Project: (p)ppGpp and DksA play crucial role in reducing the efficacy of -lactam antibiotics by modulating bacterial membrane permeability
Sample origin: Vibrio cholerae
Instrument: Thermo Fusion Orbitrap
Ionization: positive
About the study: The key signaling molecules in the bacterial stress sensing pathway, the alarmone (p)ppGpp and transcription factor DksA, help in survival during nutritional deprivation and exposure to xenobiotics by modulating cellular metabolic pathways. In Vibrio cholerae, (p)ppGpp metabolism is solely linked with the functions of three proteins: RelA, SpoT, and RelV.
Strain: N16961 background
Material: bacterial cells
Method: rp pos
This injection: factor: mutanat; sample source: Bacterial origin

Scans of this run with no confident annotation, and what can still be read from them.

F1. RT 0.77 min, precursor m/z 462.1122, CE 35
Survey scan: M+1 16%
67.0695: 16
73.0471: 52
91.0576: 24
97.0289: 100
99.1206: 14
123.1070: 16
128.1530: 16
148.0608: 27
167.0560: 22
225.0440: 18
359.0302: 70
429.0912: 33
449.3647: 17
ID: Likely magnesium adduct ion: MgC16H25N3O9Cl+. This scan alone may not settle the call.

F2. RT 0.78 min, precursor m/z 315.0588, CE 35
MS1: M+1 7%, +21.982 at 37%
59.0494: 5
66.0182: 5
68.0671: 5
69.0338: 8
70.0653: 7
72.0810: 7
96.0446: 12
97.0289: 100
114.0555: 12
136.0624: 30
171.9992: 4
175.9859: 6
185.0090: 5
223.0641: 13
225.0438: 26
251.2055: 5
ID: Tentative composition C8H16N2O9P+.
Peak formulas, by exact mass: 59.0494 C3H7O+; 69.0338 C4H5O+; 70.0653 C4H8N+; 72.0810 C4H10N+; 96.0446 C5H6NO+; 97.0289 C5H5O2+; 114.0555 C5H8NO2+; 185.0090 C7H5O6+
Ranked candidates for C8H15N2O9P [M+H]+: 39% Phosphoribosyl-N-formylglycineamide, O=CNCC(=O)NC1OC(COP(=O)(O)O)C(O)C1O; 6% O=CNC(=O)CNC1OC(COP(=O)(O)O)C(O)C1O; 55% something else

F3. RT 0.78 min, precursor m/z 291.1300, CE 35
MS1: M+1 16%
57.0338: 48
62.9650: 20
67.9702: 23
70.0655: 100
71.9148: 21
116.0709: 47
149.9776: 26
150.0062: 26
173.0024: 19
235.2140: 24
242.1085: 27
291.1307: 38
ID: [M+H]+ of C10H18N4O6; best candidate, uncertain: Argininosuccinic acid, N=C(NCCCC(N)C(=O)O)NC(CC(=O)O)C(=O)O.
Peak formulas, by exact mass: 57.0338 C3H5O+; 70.0655 C4H8N+; 116.0709 C5H10NO2+; 291.1307 C10H19N4O6+ precursor
Ranked candidates for C10H18N4O6 [M+H]+: 56% Argininosuccinic acid, N=C(NCCCC(N)C(=O)O)NC(CC(=O)O)C(=O)O; 44% something else

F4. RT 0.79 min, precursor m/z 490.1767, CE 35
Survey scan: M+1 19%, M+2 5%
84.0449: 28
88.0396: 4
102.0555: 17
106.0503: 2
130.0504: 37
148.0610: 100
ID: Likely magnesium adduct ion: MgC17H30N4O11+.

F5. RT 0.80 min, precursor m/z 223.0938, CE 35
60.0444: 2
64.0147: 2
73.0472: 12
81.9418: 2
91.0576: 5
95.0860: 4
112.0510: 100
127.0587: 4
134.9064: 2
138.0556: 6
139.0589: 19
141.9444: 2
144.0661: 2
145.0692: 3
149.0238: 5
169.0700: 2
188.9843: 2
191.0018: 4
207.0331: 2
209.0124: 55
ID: The ion is C8H11N6O2+. This scan alone may not settle the call. The spectrum may be mixed.
Peak formulas, by exact mass: 112.0510 C4H6N3O+

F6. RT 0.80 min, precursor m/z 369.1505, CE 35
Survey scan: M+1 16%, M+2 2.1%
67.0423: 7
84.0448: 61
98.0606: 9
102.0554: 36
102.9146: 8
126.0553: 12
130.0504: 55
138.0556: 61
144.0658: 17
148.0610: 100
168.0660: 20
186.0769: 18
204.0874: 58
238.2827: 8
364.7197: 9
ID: Tentative composition C13H25N2O10+.
Peak formulas, by exact mass: 84.0448 C4H6NO+; 98.0606 C5H8NO+; 102.0554 C4H8NO2+; 126.0553 C6H8NO2+; 130.0504 C5H8NO3+; 138.0556 C7H8NO2+; 144.0658 C6H10NO3+; 148.0610 C5H10NO4+; 168.0660 C8H10NO3+; 186.0769 C8H12NO4+; 204.0874 C8H14NO5+

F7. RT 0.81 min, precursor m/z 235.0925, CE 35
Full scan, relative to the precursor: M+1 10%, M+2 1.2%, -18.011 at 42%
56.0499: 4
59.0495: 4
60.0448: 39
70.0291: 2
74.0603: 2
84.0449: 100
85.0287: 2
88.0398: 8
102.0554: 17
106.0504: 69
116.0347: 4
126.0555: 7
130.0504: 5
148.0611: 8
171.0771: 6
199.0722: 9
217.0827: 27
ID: [M+H]+ of C8H14N2O6; a weak lead is H-glu-ser-oh, NC(CCC(=O)O)C(=O)NC(CO)C(=O)O or something close to it. Likely class: Carboxylic acids and derivatives.
Peak formulas, by exact mass: 59.0495 C3H7O+; 60.0448 C2H6NO+; 84.0449 C4H6NO+; 88.0398 C3H6NO2+; 102.0554 C4H8NO2+; 106.0504 C3H8NO3+; 126.0555 C6H8NO2+; 130.0504 C5H8NO3+; 148.0611 C5H10NO4+; 171.0771 C7H11N2O3+; 199.0722 C8H11N2O4+; 217.0827 C8H13N2O5+
Ranked candidates for C8H14N2O6 [M+H]+: 70% H-glu-ser-oh, NC(CCC(=O)O)C(=O)NC(CO)C(=O)O; 3% NC(CCC(=O)NC(CO)C(=O)O)C(=O)O; 27% something else

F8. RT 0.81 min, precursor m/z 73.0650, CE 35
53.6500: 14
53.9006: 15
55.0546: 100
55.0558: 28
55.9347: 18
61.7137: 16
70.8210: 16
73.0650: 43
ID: The ion is C4H9O+.

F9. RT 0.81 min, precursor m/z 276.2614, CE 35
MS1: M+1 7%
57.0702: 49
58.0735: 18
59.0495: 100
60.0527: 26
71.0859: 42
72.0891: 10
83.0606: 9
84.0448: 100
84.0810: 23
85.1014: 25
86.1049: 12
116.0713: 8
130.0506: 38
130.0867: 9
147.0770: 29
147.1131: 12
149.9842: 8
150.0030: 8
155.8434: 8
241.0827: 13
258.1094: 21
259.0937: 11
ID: By mass alone: 71.0859 C5H11+, 59.0495 C3H7O+, 57.0702 C4H9+. Formula: undetermined. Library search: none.

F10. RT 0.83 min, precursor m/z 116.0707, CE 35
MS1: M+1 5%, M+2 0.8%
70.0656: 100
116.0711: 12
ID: Ion C5H10NO2+, likely [M+H]+ of C5H9NO2; structure open. Likely class: Carboxylic acids and derivatives.
Peak formulas, by exact mass: 70.0656 C4H8N+; 116.0711 C5H10NO2+ precursor
Ranked candidates for C5H9NO2 [M+H]+: 41% Proline, O=C(O)C1CCCN1; 59% something else

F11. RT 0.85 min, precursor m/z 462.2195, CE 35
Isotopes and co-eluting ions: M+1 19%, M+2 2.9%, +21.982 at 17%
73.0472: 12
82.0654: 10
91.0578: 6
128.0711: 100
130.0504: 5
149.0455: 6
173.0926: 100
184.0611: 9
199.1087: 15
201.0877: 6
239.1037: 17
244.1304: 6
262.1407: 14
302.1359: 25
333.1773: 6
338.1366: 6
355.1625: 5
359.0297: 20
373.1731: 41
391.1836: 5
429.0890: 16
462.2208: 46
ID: [M+H]+ of C18H31N5O9; a weak lead is Ala-gamma-Glu-meso-Dap-Ala, CC(N)C(=O)NC(CCC(=O)NC(CCCC(N)C(=O)O)C(=O)NC(C)C(=O)O)C(=O)O or something close to it. Likely class: Carboxylic acids and derivatives.
Peak formulas, by exact mass: 82.0654 C5H8N+; 128.0711 C6H10NO2+; 130.0504 C5H8NO3+; 149.0455 C5H9O5+; 173.0926 C7H13N2O3+; 184.0611 C8H10NO4+; 199.1087 C9H15N2O3+; 201.0877 C8H13N2O4+; 239.1037 C11H15N2O4+; 244.1304 C10H18N3O4+; 262.1407 C10H20N3O5+; 302.1359 C12H20N3O6+; 333.1773 C13H25N4O6+; 338.1366 C15H20N3O6+; 355.1625 C15H23N4O6+; 373.1731 C15H25N4O7+; 391.1836 C15H27N4O8+; 462.2208 C18H32N5O9+ precursor
Ranked candidates for C18H31N5O9 [M+H]+: 68% Ala-gamma-Glu-meso-Dap-Ala, CC(N)C(=O)NC(CCC(=O)NC(CCCC(N)C(=O)O)C(=O)NC(C)C(=O)O)C(=O)O; 32% something else

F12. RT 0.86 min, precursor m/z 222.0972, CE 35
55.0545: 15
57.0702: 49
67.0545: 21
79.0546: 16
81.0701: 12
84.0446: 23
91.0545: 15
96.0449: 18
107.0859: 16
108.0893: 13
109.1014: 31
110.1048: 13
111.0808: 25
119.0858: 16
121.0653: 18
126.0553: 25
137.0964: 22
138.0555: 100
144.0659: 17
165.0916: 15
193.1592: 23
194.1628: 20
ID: Tentative composition C8H16NO6+. The spectrum may be mixed.
Peak formulas, by exact mass: 55.0545 C4H7+; 57.0702 C4H9+; 67.0545 C5H7+; 79.0546 C6H7+; 81.0701 C6H9+; 84.0446 C4H6NO+; 91.0545 C7H7+; 96.0449 C5H6NO+; 111.0808 C7H11O+; 126.0553 C6H8NO2+; 138.0555 C7H8NO2+; 144.0659 C6H10NO3+
Ranked candidates for C8H15NO6 [M+H]+: 36% N-acetylglucosamine, CC(=O)NC1C(O)OC(CO)C(O)C1O; 11% N-Acetyl-D-Mannosamine, CC(=O)NC(C=O)C(O)C(O)C(O)CO; 53% something else

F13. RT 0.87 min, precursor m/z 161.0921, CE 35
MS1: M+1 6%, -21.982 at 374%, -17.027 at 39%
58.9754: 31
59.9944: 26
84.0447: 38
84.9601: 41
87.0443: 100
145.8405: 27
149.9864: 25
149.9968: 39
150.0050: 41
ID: Tentative composition C6H13N2O3+. Much of the strong signal is not assigned to this ion.

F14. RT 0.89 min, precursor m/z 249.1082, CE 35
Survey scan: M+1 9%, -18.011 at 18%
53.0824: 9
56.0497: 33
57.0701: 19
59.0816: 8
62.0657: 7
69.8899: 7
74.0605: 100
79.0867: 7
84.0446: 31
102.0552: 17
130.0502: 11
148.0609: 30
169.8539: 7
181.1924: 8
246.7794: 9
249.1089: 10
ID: [M+H]+ of C9H16N2O6; a weak lead is Thr-Glu, CC(O)C(N)C(=O)NC(CCC(=O)O)C(=O)O or something close to it.
Peak formulas, by exact mass: 56.0497 C3H6N+; 57.0701 C4H9+; 74.0605 C3H8NO+; 84.0446 C4H6NO+; 102.0552 C4H8NO2+; 130.0502 C5H8NO3+; 148.0609 C5H10NO4+; 249.1089 C9H17N2O6+ precursor
Ranked candidates for C9H16N2O6 [M+H]+: 70% Thr-Glu, CC(O)C(N)C(=O)NC(CCC(=O)O)C(=O)O; 30% something else

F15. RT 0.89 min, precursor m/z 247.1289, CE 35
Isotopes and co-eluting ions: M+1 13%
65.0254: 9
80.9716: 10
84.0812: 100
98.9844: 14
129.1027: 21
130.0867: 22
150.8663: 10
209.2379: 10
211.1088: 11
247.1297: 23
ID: [M+H]+ of C10H18N2O5; best candidate, uncertain: 6-amino-2-(3-carboxypropanoylamino)hexanoic acid, NCCCCC(NC(=O)CCC(=O)O)C(=O)O. Likely class: Carboxylic acids and derivatives.
Peak formulas, by exact mass: 84.0812 C5H10N+; 129.1027 C6H13N2O+; 130.0867 C6H12NO2+; 211.1088 C10H15N2O3+; 247.1297 C10H19N2O5+ precursor
Ranked candidates for C10H18N2O5 [M+H]+: 67% 6-amino-2-(3-carboxypropanoylamino)hexanoic acid, NCCCCC(NC(=O)CCC(=O)O)C(=O)O; 33% something else

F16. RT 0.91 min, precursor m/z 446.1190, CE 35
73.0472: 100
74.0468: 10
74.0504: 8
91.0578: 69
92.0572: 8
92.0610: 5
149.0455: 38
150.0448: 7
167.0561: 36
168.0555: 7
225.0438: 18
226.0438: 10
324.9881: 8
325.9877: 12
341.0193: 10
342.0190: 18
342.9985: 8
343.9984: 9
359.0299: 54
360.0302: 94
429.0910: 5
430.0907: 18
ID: Likely siloxane background ion.

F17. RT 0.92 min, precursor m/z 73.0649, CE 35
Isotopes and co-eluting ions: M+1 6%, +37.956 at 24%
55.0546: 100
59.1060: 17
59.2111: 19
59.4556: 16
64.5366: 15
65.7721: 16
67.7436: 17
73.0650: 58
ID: The ion is C4H9O+. This scan alone may not settle the call.

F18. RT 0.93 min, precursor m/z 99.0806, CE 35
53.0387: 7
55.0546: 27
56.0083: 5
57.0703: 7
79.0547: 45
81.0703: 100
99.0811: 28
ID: Ion C6H11O+, likely [M+H]+ of C6H10O; structure open. The spectrum may be mixed.
Peak formulas, by exact mass: 53.0387 C4H5+; 55.0546 C4H7+; 57.0703 C4H9+; 81.0703 C6H9+; 99.0811 C6H11O+ precursor
Ranked candidates for C6H10O [M+H]+: 21% Cyclohexanone, O=C1CCCCC1; 8% 3-methylcyclopentanone, CC1CCC(=O)C1; 7% 4-hexen-3-one, CC=CC(=O)CC; 64% something else

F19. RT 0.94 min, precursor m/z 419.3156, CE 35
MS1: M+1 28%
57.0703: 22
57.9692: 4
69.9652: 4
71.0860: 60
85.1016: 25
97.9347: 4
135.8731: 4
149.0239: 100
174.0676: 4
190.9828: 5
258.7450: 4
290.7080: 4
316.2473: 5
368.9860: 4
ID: Ranked ion formulas (unconfirmed): C26H43O4+ 0.87. The first would be C26H42O4 as [M+H]+. Under C26H43O4+: fragment formulas: 149.0239 C8H5O3+, 85.1016 C6H13+, 71.0860 C5H11+, 57.0703 C4H9+. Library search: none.

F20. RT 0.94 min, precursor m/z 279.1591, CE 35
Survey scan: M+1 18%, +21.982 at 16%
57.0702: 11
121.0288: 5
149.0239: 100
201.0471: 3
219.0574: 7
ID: Likely Dibutyl phthalate, CCCCOC(=O)c1ccccc1C(=O)OCCCC or a close isomer (C16H22O4, [M+H]+). Likely class: Benzene and substituted derivatives.
Peak formulas, by exact mass: 57.0702 C4H9+; 121.0288 C7H5O2+; 149.0239 C8H5O3+
Ranked candidates for C16H22O4 [M+H]+: 82% Dibutyl phthalate, CCCCOC(=O)c1ccccc1C(=O)OCCCC; 6% Diisobutyl phthalate, CC(C)COC(=O)c1ccccc1C(=O)OCC(C)C; 12% something else

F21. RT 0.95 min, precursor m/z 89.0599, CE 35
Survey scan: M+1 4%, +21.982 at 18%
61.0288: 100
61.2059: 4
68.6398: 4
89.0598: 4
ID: Ion C4H9O2+, likely [M+H]+ of C4H8O2; structure open. This scan alone may not settle the call.
Peak formulas, by exact mass: 61.0288 C2H5O2+; 89.0598 C4H9O2+ precursor
Ranked candidates for C4H8O2 [M+H]+: 45% Ethyl acetate, CCOC(C)=O; 10% Isopropyl formate, CC(C)OC=O; 45% something else

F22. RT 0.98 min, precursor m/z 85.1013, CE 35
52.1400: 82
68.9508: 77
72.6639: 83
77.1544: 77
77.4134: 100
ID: Tentative composition C6H13+. This scan alone may not settle the call. Much of the strong signal is not assigned to this ion. The spectrum may be mixed.
